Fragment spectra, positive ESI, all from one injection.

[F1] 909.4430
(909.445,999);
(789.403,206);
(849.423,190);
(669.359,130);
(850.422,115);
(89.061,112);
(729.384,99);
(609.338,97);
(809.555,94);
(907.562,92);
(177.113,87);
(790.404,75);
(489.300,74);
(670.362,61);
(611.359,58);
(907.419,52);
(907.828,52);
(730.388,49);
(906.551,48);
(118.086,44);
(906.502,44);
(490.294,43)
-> Tentative composition C44H70NaO18+. Estimated probability 0.71. Eluted at 6.5 min.
Fragment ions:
  909.445: precursor
  849.423: C42H66NaO16+ (loss of C2H4O2)
  669.359: C36H54NaO10+
  609.338: C34H50NaO8+
  490.294: C28H42O7+•

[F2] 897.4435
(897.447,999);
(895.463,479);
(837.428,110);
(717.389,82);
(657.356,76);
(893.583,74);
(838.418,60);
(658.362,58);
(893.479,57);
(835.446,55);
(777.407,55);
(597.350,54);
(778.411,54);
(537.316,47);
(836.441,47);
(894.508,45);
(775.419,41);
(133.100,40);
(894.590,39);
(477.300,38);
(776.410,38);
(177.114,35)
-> Tentative composition C43H70NaO18+. This scan alone may not settle the call. Eluted at 6.5 min.

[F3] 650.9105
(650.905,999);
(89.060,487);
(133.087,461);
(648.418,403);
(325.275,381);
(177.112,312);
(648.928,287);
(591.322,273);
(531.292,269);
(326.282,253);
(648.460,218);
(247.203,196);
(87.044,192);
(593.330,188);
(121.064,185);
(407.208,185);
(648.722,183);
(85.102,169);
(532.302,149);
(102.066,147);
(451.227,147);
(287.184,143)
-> Fragments with one fitting formula: 89.060 C4H9O2+, 87.044 C4H7O2+, 85.102 C6H13+. Possible markers: 89.060 (polyethylene glycol unit). Eluted at 6.5 min.

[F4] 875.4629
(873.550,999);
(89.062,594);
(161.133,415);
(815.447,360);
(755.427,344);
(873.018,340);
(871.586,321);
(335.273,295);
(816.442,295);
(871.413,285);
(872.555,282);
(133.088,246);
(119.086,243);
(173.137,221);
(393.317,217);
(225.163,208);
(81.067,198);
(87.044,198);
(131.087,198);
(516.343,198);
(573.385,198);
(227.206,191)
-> Tentative composition C43H71O18+. This scan alone may not settle the call. Eluted at 6.5 min.

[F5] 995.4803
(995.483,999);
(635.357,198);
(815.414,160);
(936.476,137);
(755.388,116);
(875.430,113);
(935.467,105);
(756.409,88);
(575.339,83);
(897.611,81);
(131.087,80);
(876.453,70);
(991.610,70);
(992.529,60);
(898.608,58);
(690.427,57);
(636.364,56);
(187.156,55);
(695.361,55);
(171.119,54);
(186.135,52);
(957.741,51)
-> Tentative composition C48H76NaO20+. This scan alone may not settle the call. Estimated probability 0.83. Eluted at 6.6 min.
Fragment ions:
  995.483: precursor
  935.467: C48H71O18+ (loss of H5NaO2)
  876.453: C46H68O16+•
  875.430: C42H67O19+
  815.414: C42H64NaO14+
  690.427: C37H63NaO10+•

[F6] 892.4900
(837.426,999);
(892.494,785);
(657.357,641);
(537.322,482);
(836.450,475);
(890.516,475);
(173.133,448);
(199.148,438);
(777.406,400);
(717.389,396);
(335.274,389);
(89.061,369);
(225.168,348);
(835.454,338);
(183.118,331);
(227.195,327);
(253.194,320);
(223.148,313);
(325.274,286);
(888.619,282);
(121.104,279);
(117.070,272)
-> Tentative composition C43H74NO18+. This ion alone may not settle the call. Estimated probability 0.72. Eluted at 6.6 min.
Fragment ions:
  892.494: precursor
  835.454: C40H69NO17+•
  777.406: C41H61O14+
  717.389: C32H61O17+
  335.274: C25H35+
  325.274: C20H37O3+
  253.194: C19H25+
  223.148: C17H19+
  199.148: C15H19+
  173.133: C13H17+
  117.070: C9H9+
  89.061: C4H9O2+

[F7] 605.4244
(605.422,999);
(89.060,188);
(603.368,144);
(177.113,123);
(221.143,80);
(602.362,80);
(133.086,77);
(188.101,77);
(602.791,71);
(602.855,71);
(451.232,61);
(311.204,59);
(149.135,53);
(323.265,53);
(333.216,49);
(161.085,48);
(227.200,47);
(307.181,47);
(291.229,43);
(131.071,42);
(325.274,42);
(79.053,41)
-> Tentative composition C32H61O10+. Eluted at 6.6 min.

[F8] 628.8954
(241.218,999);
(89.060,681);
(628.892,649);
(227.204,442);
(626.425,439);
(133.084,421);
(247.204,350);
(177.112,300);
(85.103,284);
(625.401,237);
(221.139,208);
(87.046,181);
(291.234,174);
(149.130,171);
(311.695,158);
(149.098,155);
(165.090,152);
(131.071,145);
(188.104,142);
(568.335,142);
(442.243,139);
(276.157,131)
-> Fragments with one fitting formula: 89.060 C4H9O2+. Possible markers: 89.060 (polyethylene glycol unit). Eluted at 6.6 min.

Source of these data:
Species: Homo sapiens
MS platform: maXis impact HD
Extract: 90% ethanol-water
Material: stool (fecal swab)
Method: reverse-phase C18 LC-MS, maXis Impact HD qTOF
Project: American Gut Phase 1 - Metabolomics
MassIVE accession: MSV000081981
